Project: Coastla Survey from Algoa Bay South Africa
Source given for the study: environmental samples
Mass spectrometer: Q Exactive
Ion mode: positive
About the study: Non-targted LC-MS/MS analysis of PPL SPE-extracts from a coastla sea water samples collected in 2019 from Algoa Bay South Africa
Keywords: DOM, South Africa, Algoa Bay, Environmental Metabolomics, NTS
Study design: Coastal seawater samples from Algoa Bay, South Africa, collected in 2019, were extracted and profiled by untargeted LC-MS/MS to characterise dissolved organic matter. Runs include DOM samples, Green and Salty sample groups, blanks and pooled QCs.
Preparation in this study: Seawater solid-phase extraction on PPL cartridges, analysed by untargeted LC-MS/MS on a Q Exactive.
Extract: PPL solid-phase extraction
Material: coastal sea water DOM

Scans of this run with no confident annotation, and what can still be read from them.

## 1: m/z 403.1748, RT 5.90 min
• 93.0703=10 (C7H9+)
• 95.0859=10 (C7H11+)
• 107.0860=11 (C8H11+)
• 109.0651=13 (C7H9O+)
• 111.0444=12 (C6H7O2+)
• 119.0858=12 (C9H11+)
• 123.0806=12 (C8H11O+)
• 133.1012=10 (C10H13+)
• 135.0806=12 (C9H11O+)
• 145.1008=11 (C11H13+)
• 157.1012=11 (C12H13+)
• 159.1170=10 (C12H15+)
• 161.0957=10 (C11H13O+)
• 173.0958=10 (C12H13O+)
• 187.1115=11 (C13H15O+)
• 225.1269=10 (C16H17O+ (C6H10O6 lost))
• 251.1433=10 (C18H19O+ (C4H8O6 lost))
• 297.1483=16 (C19H21O3+ (C3H6O4 lost))
• 311.1640=10 (C20H23O3+ (C2H4O4 lost))
• 321.1485=11 (C21H21O3+ (CH6O4 lost))
• 325.1436=10 (C20H21O4+ (C2H6O3 lost))
• 339.1590=21 (C21H23O4+ (CH2O2 + H2O lost))
• 339.1961=10
• 357.1700=19 (C21H25O5+ (CH2O2 lost))
• 367.1534=18
• 385.1626=38
• 385.2024=12
• 403.1742=100 (C22H27O7+ (precursor))
Identity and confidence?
Composition C22H27O7+; not identified further. (p = 0.99)

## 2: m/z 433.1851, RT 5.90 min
• 95.0860=16 (C7H11+)
• 107.0857=23 (C8H11+)
• 109.0651=25 (C7H9O+)
• 110.0715=25
• 119.0856=24 (C9H11+)
• 123.0806=21 (C8H11O+)
• 133.1011=17 (C10H13+)
• 135.0805=24 (C9H11O+)
• 145.1012=21 (C11H13+)
• 149.0961=17 (C10H13O+)
• 151.0753=16 (C9H11O2+)
• 156.0767=41
• 157.1010=20 (C12H13+)
• 161.0961=23 (C11H13O+)
• 163.0754=17 (C10H11O2+)
• 173.0971=19 (C12H13O+)
• 175.1120=16 (C12H15O+)
• 309.1500=20 (C20H21O3+ (C3H8O5 lost))
• 341.1773=17
• 351.1581=19
• 355.1556=16 (C21H23O5+ (C2H6O3 lost))
• 369.1717=28
• 387.1819=27 (C22H27O6+ (CH2O2 lost))
• 397.1582=23
• 397.2097=21
• 415.1712=46
• 415.2183=18
• 433.1870=100 (C23H29O8+ (precursor))
Identity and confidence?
Likely formula C23H28O8 ([M+H]+, ion C23H29O8+). (p = 0.85)

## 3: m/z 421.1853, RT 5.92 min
• 95.0496=26 (C6H7O+)
• 105.0701=26 (C8H9+)
• 107.0860=40 (C8H11+)
• 109.0651=31 (C7H9O+)
• 119.0856=28 (C9H11+)
• 121.1013=27 (C9H13+)
• 123.0806=38 (C8H11O+)
• 133.1013=28 (C10H13+)
• 135.0804=37 (C9H11O+)
• 145.1012=30 (C11H13+)
• 157.1008=27 (C12H13+)
• 159.0806=26 (C11H11O+)
• 159.1167=28 (C12H15+)
• 163.0750=28 (C10H11O2+)
• 173.0965=31 (C12H13O+)
• 187.1117=30 (C13H15O+)
• 191.1063=26 (C12H15O2+)
• 255.1384=28 (C17H19O2+ (C5H10O6 lost))
• 269.1534=33 (C18H21O2+ (C4H8O6 lost))
• 297.1482=30 (C19H21O3+ (C3H8O5 lost))
• 315.1592=27 (C19H23O4+ (C3H6O4 lost))
• 339.1587=38 (C21H23O4+ (CH6O4 lost))
• 357.1699=42 (C21H25O5+ (CH2O2 + H2O lost))
• 367.1502=26
• 375.1810=36 (C21H27O6+ (CH2O2 lost))
• 385.1641=57
• 403.1736=76
• 421.1849=100 (C22H29O8+ (precursor))
What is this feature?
Likely formula C22H28O8 ([M+H]+, ion C22H29O8+). (p = 0.85)

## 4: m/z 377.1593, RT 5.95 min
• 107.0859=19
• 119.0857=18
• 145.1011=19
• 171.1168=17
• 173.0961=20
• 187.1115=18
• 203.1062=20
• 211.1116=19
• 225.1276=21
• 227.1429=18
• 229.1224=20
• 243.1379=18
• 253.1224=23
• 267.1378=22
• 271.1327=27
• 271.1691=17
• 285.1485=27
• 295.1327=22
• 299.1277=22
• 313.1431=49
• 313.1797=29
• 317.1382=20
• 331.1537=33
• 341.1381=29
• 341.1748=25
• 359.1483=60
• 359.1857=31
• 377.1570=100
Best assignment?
Mass differences fit 2 H2O to 341.1381, CH2O2 to 331.1537, C2H4O2 to 317.1382, CH2O2 + H2O to 313.1431. Small ions: 171.1168 C13H15+, 145.1011 C11H13+, 119.0857 C9H11+, 107.0859 C8H11+. No confident formula. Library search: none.

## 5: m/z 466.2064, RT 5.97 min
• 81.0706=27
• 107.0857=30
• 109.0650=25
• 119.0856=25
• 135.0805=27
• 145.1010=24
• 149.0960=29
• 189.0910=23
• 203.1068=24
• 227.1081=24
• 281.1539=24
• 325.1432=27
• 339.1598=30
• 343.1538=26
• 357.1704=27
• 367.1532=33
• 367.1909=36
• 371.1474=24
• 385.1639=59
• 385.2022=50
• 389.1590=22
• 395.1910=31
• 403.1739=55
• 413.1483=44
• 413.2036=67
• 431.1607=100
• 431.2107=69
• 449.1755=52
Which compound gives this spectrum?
Likely formula C23H28O9 ([M+NH4]+, ion C23H32NO9+).

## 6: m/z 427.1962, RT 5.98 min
• 97.0652=100 (C6H9O+)
• 99.0445=16 (C5H7O2+)
• 115.0756=25 (C6H11O2+)
• 121.1013=15 (C9H13+)
• 161.1324=26 (C12H17+)
• 175.1118=18 (C12H15O+)
• 177.1273=14 (C12H17O+)
• 179.1065=13 (C11H15O2+)
• 187.1118=15 (C13H15O+)
• 193.1224=17 (C12H17O2+)
• 201.1275=22 (C14H17O+)
• 203.1068=15 (C13H15O2+)
• 205.1223=22 (C13H17O2+)
• 231.1378=32 (C15H19O2+ (C6H12O7 lost))
• 233.1168=14 (C14H17O3+ (C7H14O6 lost))
• 257.1535=25 (C17H21O2+ (C4H10O7 lost))
• 259.1692=14 (C17H23O2+ (C4H8O7 lost))
• 275.1646=17 (C17H23O3+ (C4H8O6 lost))
• 285.1481=14 (C18H21O3+ (C3H10O6 lost))
• 303.1588=33 (C18H23O4+ (C3H8O5 lost))
• 305.1385=16 (C17H21O5+ (C4H10O4 lost))
• 321.1701=16 (C18H25O5+ (C3H6O4 lost))
• 323.1491=23 (C17H23O6+ (C4H8O3 lost))
• 331.1540=22 (C19H23O5+ (C2H8O4 lost))
• 335.1861=14 (C19H27O5+ (C2H4O4 lost))
• 349.1655=25 (C19H25O6+ (C2H6O3 lost))
• 363.1817=21 (C20H27O6+ (CH2O2 + H2O lost))
• 367.1763=19 (C19H27O7+ (C2H4O2 lost))
What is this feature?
Likely formula C21H30O9 ([M+H]+, ion C21H31O9+). (p = 0.82)

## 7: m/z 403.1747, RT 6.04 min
• 95.0861=11 (C7H11+)
• 107.0858=13 (C8H11+)
• 109.0651=11 (C7H9O+)
• 119.0858=13 (C9H11+)
• 123.0806=13 (C8H11O+)
• 133.1013=11 (C10H13+)
• 135.0804=14 (C9H11O+)
• 147.0805=11 (C10H11O+)
• 161.0961=12 (C11H13O+)
• 173.0964=12 (C12H13O+)
• 199.1120=10 (C14H15O+)
• 227.1071=11 (C15H15O2+ (C7H12O5 lost))
• 237.1281=11 (C17H17O+ (C5H10O6 lost))
• 241.1226=12 (C16H17O2+ (C6H10O5 lost))
• 251.1438=10 (C18H19O+ (C4H8O6 lost))
• 255.1379=13 (C17H19O2+ (C5H8O5 lost))
• 283.1331=11 (C18H19O3+ (C4H8O4 lost))
• 293.1540=11 (C20H21O2+ (C2H6O5 lost))
• 297.1488=15 (C19H21O3+ (C3H6O4 lost))
• 311.1646=13 (C20H23O3+ (C2H4O4 lost))
• 321.1855=10
• 339.1598=25 (C21H23O4+ (CH2O2 + H2O lost))
• 357.1699=21 (C21H25O5+ (CH2O2 lost))
• 367.1523=16
• 367.1927=14
• 385.1645=42 (C22H25O6+ (H2O lost))
• 385.2024=17
• 403.1743=100 (C22H27O7+ (precursor))
Annotation?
Composition C22H27O7+; not identified further. This scan alone may not settle the call. (p = 0.97)

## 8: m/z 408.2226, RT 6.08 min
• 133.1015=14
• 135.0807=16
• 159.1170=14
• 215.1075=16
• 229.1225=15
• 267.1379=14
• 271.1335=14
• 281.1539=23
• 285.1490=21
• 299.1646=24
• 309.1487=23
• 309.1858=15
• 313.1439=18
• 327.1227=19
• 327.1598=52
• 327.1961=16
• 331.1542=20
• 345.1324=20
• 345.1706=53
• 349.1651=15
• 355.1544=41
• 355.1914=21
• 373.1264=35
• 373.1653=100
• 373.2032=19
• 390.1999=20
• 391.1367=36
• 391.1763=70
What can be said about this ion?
Composition C18H34NO9+; not identified further. This scan alone may not settle the call. Much of the strong signal is not assigned to this ion.

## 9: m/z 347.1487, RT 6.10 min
• 119.0859=18 (C9H11+)
• 135.0806=19 (C9H11O+)
• 145.1012=23 (C11H13+)
• 157.1012=25 (C12H13+ (C7H10O6 lost))
• 161.0961=18 (C11H13O+ (C8H10O5 lost))
• 171.1167=18 (C13H15+ (C6H8O6 lost))
• 199.1119=19 (C14H15O+ (C5H8O5 lost))
• 213.1273=26 (C15H17O+ (C4H6O5 lost))
• 227.1068=21 (C15H15O2+ (C4H8O4 lost))
• 227.1421=21
• 239.1426=19 (C17H19O+ (C2H4O5 lost))
• 241.1223=36 (C16H17O2+ (C3H6O4 lost))
• 241.1585=24 (C17H21O+ (C2H2O5 lost))
• 255.1378=28 (C17H19O2+ (C2H4O4 lost))
• 255.1744=22
• 259.1340=22 (C16H19O3+ (C3H4O3 lost))
• 269.1170=20 (C17H17O3+ (C2H6O3 lost))
• 269.1544=19 (C18H21O2+ (CH2O4 lost))
• 283.1330=31 (C18H19O3+ (CH2O2 + H2O lost))
• 283.1692=43
• 287.1280=27 (C17H19O4+ (C2H4O2 lost))
• 301.1436=39 (C18H21O4+ (CH2O2 lost))
• 301.1799=36
• 311.1274=20 (C19H19O4+ (2 H2O lost))
• 311.1642=32
• 329.1384=52 (C19H21O5+ (H2O lost))
• 329.1746=68
• 347.1484=100 (C19H23O6+ (precursor))
Identity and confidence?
Likely formula C19H22O6 ([M+H]+, ion C19H23O6+). (p = 0.76).
Ranked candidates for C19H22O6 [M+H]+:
- Gibberellic acid, C=C1CC23CC1(O)CCC2C12C=CC(O)C(C)(C(=O)O1)C2C3C(=O)O: 8%
- Ponalactone A, CC(C)C1OC(=O)C=C2C1=CC1OC(=O)C3(C)C(O)C4OC4C2(C)C13: 6%
- none of these: 86%

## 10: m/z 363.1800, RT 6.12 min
• 87.0445=49 (C4H7O2+)
• 107.0859=19 (C8H11+)
• 133.1011=19 (C10H13+)
• 135.0804=20 (C9H11O+)
• 145.0495=23 (C6H9O4+)
• 155.0703=29 (C8H11O3+)
• 157.1010=19 (C12H13+)
• 159.1168=19 (C12H15+)
• 171.1168=20 (C13H15+ (C7H12O6 lost))
• 187.1114=20 (C13H15O+ (C7H12O5 lost))
• 229.1225=24 (C15H17O2+ (C5H10O4 lost))
• 239.1428=24 (C17H19O+ (C3H8O5 lost))
• 257.1535=29 (C17H21O2+ (C3H6O4 lost))
• 271.1694=23 (C18H23O2+ (C2H4O4 lost))
• 281.1533=24 (C19H21O2+ (CH6O4 lost))
• 285.1487=25 (C18H21O3+ (C2H6O3 lost))
• 299.1275=22 (C18H19O4+ (C2H8O2 lost))
• 299.1643=37 (C19H23O3+ (CH2O2 + H2O lost))
• 300.1596=21
• 303.1593=21 (C18H23O4+ (C2H4O2 lost))
• 317.1382=19 (C18H21O5+ (C2H6O lost))
• 317.1750=42 (C19H25O4+ (CH2O2 lost))
• 327.1598=41 (C20H23O4+ (2 H2O lost))
• 328.1547=73
• 345.1320=25
• 345.1700=65 (C20H25O5+ (H2O lost))
• 346.1653=77
• 363.1797=100 (C20H27O6+ (precursor))
What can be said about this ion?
Likely formula C20H26O6 ([M+H]+, ion C20H27O6+). (p = 0.83)

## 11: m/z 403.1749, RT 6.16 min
• 81.0703=10 (C6H9+)
• 107.0857=11 (C8H11+)
• 109.0653=9 (C7H9O+)
• 119.0857=11 (C9H11+)
• 123.0807=10 (C8H11O+)
• 135.0806=12 (C9H11O+)
• 145.1013=12 (C11H13+)
• 147.0804=9 (C10H11O+)
• 159.1171=11 (C12H15+)
• 173.0959=9 (C12H13O+)
• 175.0755=11 (C11H11O2+)
• 187.1123=12 (C13H15O+)
• 279.1387=10 (C19H19O2+ (C3H8O5 lost))
• 283.1333=9 (C18H19O3+ (C4H8O4 lost))
• 297.1485=12 (C19H21O3+ (C3H6O4 lost))
• 311.1651=12 (C20H23O3+ (C2H4O4 lost))
• 321.1486=11 (C21H21O3+ (CH6O4 lost))
• 325.1438=10 (C20H21O4+ (C2H6O3 lost))
• 339.1594=22 (C21H23O4+ (CH2O2 + H2O lost))
• 339.1960=12
• 341.1745=10 (C21H25O4+ (CH2O3 lost))
• 343.1543=10 (C20H23O5+ (C2H4O2 lost))
• 357.1697=18 (C21H25O5+ (CH2O2 lost))
• 367.1535=15
• 367.1914=12
• 385.1648=35 (C22H25O6+ (H2O lost))
• 385.2029=18
• 403.1741=100 (C22H27O7+ (precursor))
Identity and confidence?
Likely formula C22H26O7 ([M+H]+, ion C22H27O7+). This scan alone may not settle the call. (p = 0.73)

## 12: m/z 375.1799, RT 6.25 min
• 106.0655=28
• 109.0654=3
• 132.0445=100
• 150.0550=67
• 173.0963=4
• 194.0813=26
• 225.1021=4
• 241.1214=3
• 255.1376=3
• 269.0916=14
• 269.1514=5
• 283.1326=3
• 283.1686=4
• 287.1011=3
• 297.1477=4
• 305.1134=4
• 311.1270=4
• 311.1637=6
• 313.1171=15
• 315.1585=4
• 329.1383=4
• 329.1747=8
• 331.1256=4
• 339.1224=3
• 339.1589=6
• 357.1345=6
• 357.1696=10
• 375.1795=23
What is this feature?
Composition C21H27O6+; not identified further. This scan alone may not settle the call. Much of the strong signal is not assigned to this ion.

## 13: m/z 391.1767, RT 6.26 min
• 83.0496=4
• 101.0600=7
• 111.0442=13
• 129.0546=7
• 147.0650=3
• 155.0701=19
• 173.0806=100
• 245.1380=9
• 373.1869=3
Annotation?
Small ions: 129.0546 C6H9O3+, 111.0442 C6H7O2+, 101.0600 C5H9O2+. No confident formula. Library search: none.

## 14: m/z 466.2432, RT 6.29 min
• 83.0497=26 (C5H7O+)
• 95.0859=5 (C7H11+)
• 107.0860=7 (C8H11+)
• 109.0650=5 (C7H9O+)
• 122.0603=29 (C7H8NO+)
• 135.0807=6 (C9H11O+)
• 145.1017=5 (C11H13+)
• 149.0961=6 (C10H13O+)
• 150.0910=10 (C9H12NO+)
• 159.1171=5 (C12H15+)
• 173.0964=5 (C12H13O+)
• 175.1122=5 (C12H15O+)
• 185.0958=5 (C13H13O+)
• 250.1442=7 (C14H20NO3+)
• 357.1703=5 (C21H25O5+ (C3H11NO3 lost))
• 366.1913=8 (C19H28NO6+ (C5H8O2 lost))
• 367.1491=6
• 367.1913=9 (C23H27O4+ (CH9NO4 lost))
• 385.1591=12
• 385.2068=9
• 395.1872=6
• 403.1700=11
• 413.1572=9
• 413.2013=13
• 431.1597=19
• 431.2220=12
• 449.1736=12
• 466.2445=100 (C24H36NO8+ (precursor))
What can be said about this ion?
Ion formula probably C24H36NO8+. (p = 0.80)

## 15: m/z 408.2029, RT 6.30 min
• 83.0496=3
• 101.0600=5 (C5H9O2+)
• 111.0442=10 (C6H7O2+)
• 129.0546=6 (C6H9O3+)
• 147.0650=3
• 155.0700=14 (C8H11O3+)
• 173.0806=100 (C8H13O4+)
• 245.1380=12 (C12H21O5+ (C9H9NO2 lost))
• 373.1863=5
Best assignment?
Ion formula probably C21H30NO7+. This scan alone may not settle the call. (p = 0.72)

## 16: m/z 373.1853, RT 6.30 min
• 83.0497=11 (C5H7O+)
• 101.0601=12 (C5H9O2+)
• 111.0443=28 (C6H7O2+)
• 127.0755=4
• 129.0547=17 (C6H9O3+)
• 147.0652=5 (C6H11O4+)
• 155.0702=52 (C8H11O3+)
• 173.0808=100 (C8H13O4+)
• 183.1016=3
• 227.1266=6
• 245.1377=4
• 267.1378=2
• 281.1534=3
• 309.1481=3
• 309.1845=2
• 313.1433=2
• 327.1592=4
• 327.1960=2
• 337.1427=3
• 355.1164=3
• 355.1532=5
• 355.1906=4
Which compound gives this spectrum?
Likely formula C18H28O8 ([M+H]+, ion C18H29O8+). (p = 0.85).
Ranked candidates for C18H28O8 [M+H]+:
- O=C1CCCCC(=O)OCCOC(=O)CCCCC(=O)OCCCCO1 (in silico): 12%
- O=C1CCCCC(=O)OCCCCOC(=O)CCC(=O)OCCCCO1 (in silico): 3%
- none of these: 85%

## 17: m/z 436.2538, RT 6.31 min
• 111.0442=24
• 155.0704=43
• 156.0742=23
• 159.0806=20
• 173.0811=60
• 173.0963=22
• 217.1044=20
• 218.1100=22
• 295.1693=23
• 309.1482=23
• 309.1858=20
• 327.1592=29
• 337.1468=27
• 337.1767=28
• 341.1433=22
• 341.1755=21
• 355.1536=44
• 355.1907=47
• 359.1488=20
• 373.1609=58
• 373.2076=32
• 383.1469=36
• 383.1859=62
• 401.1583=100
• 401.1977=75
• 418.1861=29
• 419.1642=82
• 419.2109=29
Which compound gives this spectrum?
Ion formula probably C20H38NO9+. This scan alone may not settle the call. Much of the strong signal is not assigned to this ion.

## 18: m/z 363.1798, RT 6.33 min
• 107.0857=18 (C8H11+)
• 111.0442=23 (C6H7O2+)
• 119.0858=17 (C9H11+)
• 155.0703=41 (C8H11O3+)
• 159.1170=20 (C12H15+)
• 163.1117=57 (C11H15O+)
• 171.1166=17 (C13H15+ (C7H12O6 lost))
• 173.0812=100 (C8H13O4+ (C12H14O2 lost))
• 173.0960=19 (C12H13O+ (C8H14O5 lost))
• 187.1117=20 (C13H15O+ (C7H12O5 lost))
• 199.1117=19 (C14H15O+ (C6H12O5 lost))
• 211.1481=22 (C16H19+ (C4H8O6 lost))
• 217.1069=24 (C10H17O5+ (C10H10O lost))
• 229.1223=20 (C15H17O2+ (C5H10O4 lost))
• 239.1426=31 (C17H19O+ (C3H8O5 lost))
• 253.1583=24 (C18H21O+ (C2H6O5 lost))
• 257.1534=34 (C17H21O2+ (C3H6O4 lost))
• 267.1378=18 (C18H19O2+ (C2H8O4 lost))
• 271.1693=25 (C18H23O2+ (C2H4O4 lost))
• 281.1535=33 (C19H21O2+ (CH6O4 lost))
• 285.1483=21 (C18H21O3+ (C2H6O3 lost))
• 299.1642=64 (C19H23O3+ (CH2O2 + H2O lost))
• 303.1592=22 (C18H23O4+ (C2H4O2 lost))
• 309.1486=26 (C20H21O3+ (3 H2O lost))
• 317.1745=37 (C19H25O4+ (CH2O2 lost))
• 327.1588=75 (C20H23O4+ (2 H2O lost))
• 345.1688=88
• 363.1798=77 (C20H27O6+ (precursor))
What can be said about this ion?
Likely formula C20H26O6 ([M+H]+, ion C20H27O6+). (p = 0.84)

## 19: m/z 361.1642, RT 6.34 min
• 95.0858=12 (C7H11+)
• 123.0806=12 (C8H11O+)
• 133.1013=13 (C10H13+)
• 135.0804=14 (C9H11O+)
• 145.1012=13 (C11H13+)
• 157.1011=15 (C12H13+)
• 171.1169=15 (C13H15+ (C7H10O6 lost))
• 173.0959=12 (C12H13O+ (C8H12O5 lost))
• 199.1114=12 (C14H15O+ (C6H10O5 lost))
• 213.1276=12 (C15H17O+ (C5H8O5 lost))
• 227.1069=17 (C15H15O2+ (C5H10O4 lost))
• 227.1429=18 (C16H19O+ (C4H6O5 lost))
• 241.1226=15 (C16H17O2+ (C4H8O4 lost))
• 251.1429=13 (C18H19O+ (C2H6O5 lost))
• 255.1381=22 (C17H19O2+ (C3H6O4 lost))
• 269.1537=26 (C18H21O2+ (C2H4O4 lost))
• 270.1203=16
• 279.1381=16 (C19H19O2+ (CH6O4 lost))
• 283.1329=14 (C18H19O3+ (C2H6O3 lost))
• 297.1485=41 (C19H21O3+ (CH2O2 + H2O lost))
• 297.1844=13
• 301.1439=12 (C18H21O4+ (C2H4O2 lost))
• 312.1313=35
• 315.1592=38 (C19H23O4+ (CH2O2 lost))
• 325.1434=24 (C20H21O4+ (2 H2O lost))
• 325.1797=13
• 343.1494=52
• 361.1632=100 (C20H25O6+ (precursor))
Identity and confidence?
Likely formula C20H24O6 ([M+H]+, ion C20H25O6+). (p = 0.74)
